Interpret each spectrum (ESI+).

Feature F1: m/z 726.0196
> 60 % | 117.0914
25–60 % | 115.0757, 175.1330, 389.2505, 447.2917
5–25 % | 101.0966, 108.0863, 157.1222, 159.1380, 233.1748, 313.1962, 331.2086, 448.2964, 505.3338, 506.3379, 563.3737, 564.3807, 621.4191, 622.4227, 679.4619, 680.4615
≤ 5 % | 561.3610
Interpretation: Low-mass fragments fit 117.0914 C6H13O2+, 115.0757 C6H11O2+, 101.0966 C6H13O+. No formula scored well. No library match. Eluted at 71.1 min.

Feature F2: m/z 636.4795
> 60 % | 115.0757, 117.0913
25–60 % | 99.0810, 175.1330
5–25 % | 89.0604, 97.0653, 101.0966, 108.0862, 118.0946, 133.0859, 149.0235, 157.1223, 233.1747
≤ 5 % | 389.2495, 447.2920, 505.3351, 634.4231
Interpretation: Low-mass fragments fit 117.0913 C6H13O2+, 115.0757 C6H11O2+, 101.0966 C6H13O+, 99.0810 C6H11O+, 97.0653 C6H9O+, 89.0604 C4H9O2+. No formula scored well. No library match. Eluted at 71.1 min.

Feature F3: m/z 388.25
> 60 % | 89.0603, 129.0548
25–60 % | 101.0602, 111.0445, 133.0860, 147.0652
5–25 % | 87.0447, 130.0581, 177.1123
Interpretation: Low-mass fragments fit 129.0548 C6H9O3+, 111.0445 C6H7O2+, 101.0602 C5H9O2+, 89.0603 C4H9O2+, 87.0447 C4H7O2+. Often a marker: 89.0603 (polyethylene glycol unit); isomers are possible. No formula scored well. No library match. Eluted at 71.1 min.

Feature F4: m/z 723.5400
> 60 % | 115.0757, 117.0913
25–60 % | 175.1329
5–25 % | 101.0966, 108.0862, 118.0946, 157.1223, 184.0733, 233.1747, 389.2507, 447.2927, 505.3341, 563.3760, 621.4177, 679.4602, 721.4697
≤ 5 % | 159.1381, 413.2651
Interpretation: Low-mass fragments fit 117.0913 C6H13O2+, 115.0757 C6H11O2+, 101.0966 C6H13O+. No formula scored well. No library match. Eluted at 71.1 min.

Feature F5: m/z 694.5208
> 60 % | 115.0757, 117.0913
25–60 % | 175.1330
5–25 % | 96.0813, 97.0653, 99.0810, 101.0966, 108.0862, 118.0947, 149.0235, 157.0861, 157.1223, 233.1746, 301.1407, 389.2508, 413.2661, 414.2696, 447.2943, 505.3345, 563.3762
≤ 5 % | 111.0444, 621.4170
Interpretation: Low-mass fragments fit 117.0913 C6H13O2+, 115.0757 C6H11O2+, 101.0966 C6H13O+, 99.0810 C6H11O+, 97.0653 C6H9O+, 96.0813 C6H10N+. No formula scored well. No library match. Eluted at 71.2 min.

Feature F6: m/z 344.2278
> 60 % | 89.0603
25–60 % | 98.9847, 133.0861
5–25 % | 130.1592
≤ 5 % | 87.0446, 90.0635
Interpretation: Low-mass fragments fit 130.1592 C8H20N+, 89.0603 C4H9O2+. Often a marker: 89.0603 (polyethylene glycol unit); isomers are possible. No formula scored well. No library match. Eluted at 71.2 min.

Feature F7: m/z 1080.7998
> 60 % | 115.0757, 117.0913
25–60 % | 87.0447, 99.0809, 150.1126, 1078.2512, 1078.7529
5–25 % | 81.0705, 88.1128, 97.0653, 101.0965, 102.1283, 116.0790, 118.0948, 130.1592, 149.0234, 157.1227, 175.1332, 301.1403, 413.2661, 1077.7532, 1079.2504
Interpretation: Low-mass fragments fit 157.1227 C9H17O2+, 150.1126 C6H16NO3+, 130.1592 C8H20N+, 117.0913 C6H13O2+, 115.0757 C6H11O2+, 102.1283 C6H16N+, 101.0965 C6H13O+, 99.0809 C6H11O+, 97.0653 C6H9O+, 88.1128 C5H14N+, 87.0447 C4H7O2+, 81.0705 C6H9+. No formula scored well. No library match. Eluted at 71.2 min.

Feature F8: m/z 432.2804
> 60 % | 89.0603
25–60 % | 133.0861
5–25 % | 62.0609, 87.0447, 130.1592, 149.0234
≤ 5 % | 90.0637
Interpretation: Low-mass fragments fit 130.1592 C8H20N+, 89.0603 C4H9O2+, 87.0447 C4H7O2+, 62.0609 C2H8NO+. Often a marker: 89.0603 (polyethylene glycol unit); isomers are possible. No formula scored well. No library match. Eluted at 71.2 min.

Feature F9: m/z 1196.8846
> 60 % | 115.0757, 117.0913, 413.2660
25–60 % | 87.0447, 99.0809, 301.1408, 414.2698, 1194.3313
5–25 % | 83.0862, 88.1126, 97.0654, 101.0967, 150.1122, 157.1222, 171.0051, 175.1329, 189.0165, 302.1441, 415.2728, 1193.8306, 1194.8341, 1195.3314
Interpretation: Low-mass fragments fit 117.0913 C6H13O2+, 115.0757 C6H11O2+, 101.0967 C6H13O+, 99.0809 C6H11O+, 97.0654 C6H9O+, 88.1126 C5H14N+, 87.0447 C4H7O2+, 83.0862 C6H11+. No formula scored well. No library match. Eluted at 71.2 min.

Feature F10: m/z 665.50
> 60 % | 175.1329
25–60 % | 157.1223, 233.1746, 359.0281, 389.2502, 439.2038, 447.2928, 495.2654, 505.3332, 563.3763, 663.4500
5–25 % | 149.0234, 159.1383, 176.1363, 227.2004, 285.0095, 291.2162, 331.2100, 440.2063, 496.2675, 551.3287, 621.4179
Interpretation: Low-mass fragments fit 159.1383 C9H19O2+. No formula scored well. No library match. Eluted at 71.2 min.

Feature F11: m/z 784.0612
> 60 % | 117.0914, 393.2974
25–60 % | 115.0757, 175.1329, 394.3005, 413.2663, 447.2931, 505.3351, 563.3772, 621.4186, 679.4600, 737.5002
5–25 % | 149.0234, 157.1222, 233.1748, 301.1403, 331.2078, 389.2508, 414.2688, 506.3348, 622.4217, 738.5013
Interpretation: Low-mass fragments fit 117.0914 C6H13O2+, 115.0757 C6H11O2+. No formula scored well. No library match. Eluted at 71.2 min.

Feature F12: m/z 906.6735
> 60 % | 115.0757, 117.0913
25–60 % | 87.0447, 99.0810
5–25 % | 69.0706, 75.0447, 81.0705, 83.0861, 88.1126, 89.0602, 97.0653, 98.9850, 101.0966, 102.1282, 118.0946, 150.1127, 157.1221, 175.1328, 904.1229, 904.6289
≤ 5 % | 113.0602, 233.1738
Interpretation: Low-mass fragments fit 150.1127 C6H16NO3+, 117.0913 C6H13O2+, 115.0757 C6H11O2+, 102.1282 C6H16N+, 101.0966 C6H13O+, 99.0810 C6H11O+, 97.0653 C6H9O+, 89.0602 C4H9O2+, 88.1126 C5H14N+, 87.0447 C4H7O2+, 83.0861 C6H11+, 81.0705 C6H9+, 75.0447 C3H7O2+, 69.0706 C5H9+. No formula scored well. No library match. Eluted at 71.2 min.

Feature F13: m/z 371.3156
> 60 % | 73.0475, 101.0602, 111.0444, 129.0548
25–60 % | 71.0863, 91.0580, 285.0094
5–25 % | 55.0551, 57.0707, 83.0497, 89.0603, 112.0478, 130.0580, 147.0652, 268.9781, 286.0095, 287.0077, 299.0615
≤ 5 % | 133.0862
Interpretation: Low-mass fragments fit 129.0548 C6H9O3+, 111.0444 C6H7O2+, 101.0602 C5H9O2+, 89.0603 C4H9O2+, 83.0497 C5H7O+, 71.0863 C5H11+, 57.0707 C4H9+. Often a marker: 89.0603 (polyethylene glycol unit); isomers are possible. No formula scored well. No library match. Eluted at 71.3 min.

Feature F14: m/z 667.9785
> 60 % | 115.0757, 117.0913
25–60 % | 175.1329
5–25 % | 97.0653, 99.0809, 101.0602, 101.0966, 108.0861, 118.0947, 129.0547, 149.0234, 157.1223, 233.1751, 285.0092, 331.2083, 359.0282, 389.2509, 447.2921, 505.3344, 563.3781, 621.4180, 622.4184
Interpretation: Low-mass fragments fit 117.0913 C6H13O2+, 115.0757 C6H11O2+, 101.0966 C6H13O+, 101.0602 C5H9O2+, 99.0809 C6H11O+, 97.0653 C6H9O+. No formula scored well. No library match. Eluted at 71.3 min.

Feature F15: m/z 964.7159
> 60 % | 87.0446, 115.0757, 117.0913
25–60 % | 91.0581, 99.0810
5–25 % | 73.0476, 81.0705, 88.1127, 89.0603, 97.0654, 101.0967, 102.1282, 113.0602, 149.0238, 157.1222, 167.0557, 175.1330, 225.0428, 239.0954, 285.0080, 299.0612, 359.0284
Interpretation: Low-mass fragments fit 117.0913 C6H13O2+, 115.0757 C6H11O2+, 113.0602 C6H9O2+, 102.1282 C6H16N+, 101.0967 C6H13O+, 99.0810 C6H11O+, 97.0654 C6H9O+, 89.0603 C4H9O2+, 88.1127 C5H14N+, 87.0446 C4H7O2+, 81.0705 C6H9+. No formula scored well. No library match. Eluted at 71.3 min.

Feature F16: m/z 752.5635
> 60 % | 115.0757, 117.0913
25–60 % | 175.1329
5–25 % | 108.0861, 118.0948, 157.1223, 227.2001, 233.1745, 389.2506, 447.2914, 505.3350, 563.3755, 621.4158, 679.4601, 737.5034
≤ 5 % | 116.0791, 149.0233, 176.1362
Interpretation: Low-mass fragments fit 117.0913 C6H13O2+, 115.0757 C6H11O2+. No formula scored well. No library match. Eluted at 71.3 min.

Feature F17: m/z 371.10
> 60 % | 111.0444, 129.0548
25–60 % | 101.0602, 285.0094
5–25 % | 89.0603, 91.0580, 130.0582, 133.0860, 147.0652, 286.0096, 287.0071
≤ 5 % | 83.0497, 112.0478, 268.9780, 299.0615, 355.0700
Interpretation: Low-mass fragments fit 129.0548 C6H9O3+, 111.0444 C6H7O2+, 101.0602 C5H9O2+, 89.0603 C4H9O2+. No formula scored well. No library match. Eluted at 71.3 min.

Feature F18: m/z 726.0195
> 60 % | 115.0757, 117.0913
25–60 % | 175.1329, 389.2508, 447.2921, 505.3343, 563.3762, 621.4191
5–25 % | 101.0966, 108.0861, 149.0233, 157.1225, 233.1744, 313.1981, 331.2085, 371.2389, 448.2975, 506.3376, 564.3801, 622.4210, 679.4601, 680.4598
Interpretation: Low-mass fragments fit 117.0913 C6H13O2+, 115.0757 C6H11O2+, 101.0966 C6H13O+. No formula scored well. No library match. Eluted at 71.3 min.

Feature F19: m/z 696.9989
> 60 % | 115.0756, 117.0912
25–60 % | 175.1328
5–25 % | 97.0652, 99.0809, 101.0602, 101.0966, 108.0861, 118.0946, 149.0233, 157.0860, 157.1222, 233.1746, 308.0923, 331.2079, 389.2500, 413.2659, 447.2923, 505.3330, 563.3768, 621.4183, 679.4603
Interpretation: Low-mass fragments fit 117.0912 C6H13O2+, 115.0756 C6H11O2+, 101.0966 C6H13O+, 101.0602 C5H9O2+, 99.0809 C6H11O+, 97.0652 C6H9O+. No formula scored well. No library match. Eluted at 71.3 min.

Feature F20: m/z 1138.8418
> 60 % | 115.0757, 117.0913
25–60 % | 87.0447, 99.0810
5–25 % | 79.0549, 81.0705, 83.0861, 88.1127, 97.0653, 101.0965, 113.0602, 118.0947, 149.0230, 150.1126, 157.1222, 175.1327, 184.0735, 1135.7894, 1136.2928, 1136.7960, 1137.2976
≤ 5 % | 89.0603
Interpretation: Low-mass fragments fit 150.1126 C6H16NO3+, 117.0913 C6H13O2+, 115.0757 C6H11O2+, 113.0602 C6H9O2+, 101.0965 C6H13O+, 99.0810 C6H11O+, 97.0653 C6H9O+, 88.1127 C5H14N+, 87.0447 C4H7O2+, 83.0861 C6H11+, 81.0705 C6H9+, 79.0549 C6H7+. No formula scored well. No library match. Eluted at 71.3 min.

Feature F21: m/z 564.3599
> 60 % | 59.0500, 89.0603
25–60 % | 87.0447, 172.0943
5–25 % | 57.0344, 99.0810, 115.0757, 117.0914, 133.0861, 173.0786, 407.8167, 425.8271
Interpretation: Low-mass fragments fit 117.0914 C6H13O2+, 115.0757 C6H11O2+, 99.0810 C6H11O+, 89.0603 C4H9O2+, 87.0447 C4H7O2+, 59.0500 C3H7O+. Often a marker: 89.0603 (polyethylene glycol unit); isomers are possible. No formula scored well. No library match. Eluted at 71.3 min.

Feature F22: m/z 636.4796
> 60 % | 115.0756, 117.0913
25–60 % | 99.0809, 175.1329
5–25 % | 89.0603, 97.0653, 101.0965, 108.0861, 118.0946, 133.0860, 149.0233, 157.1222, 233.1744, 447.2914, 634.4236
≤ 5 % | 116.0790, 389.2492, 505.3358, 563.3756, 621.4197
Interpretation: Low-mass fragments fit 117.0913 C6H13O2+, 115.0756 C6H11O2+, 101.0965 C6H13O+, 99.0809 C6H11O+, 97.0653 C6H9O+, 89.0603 C4H9O2+. No formula scored well. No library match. Eluted at 71.3 min.

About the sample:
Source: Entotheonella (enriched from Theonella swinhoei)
Mass spectrometer: Q Exactive
Preparation in this study: Whole sponge extracts and extracts of Entotheonella-enriched cell fractions from differential centrifugation; UPLC-MS/MS or nanoLC-MS/MS on a Q Exactive.
Data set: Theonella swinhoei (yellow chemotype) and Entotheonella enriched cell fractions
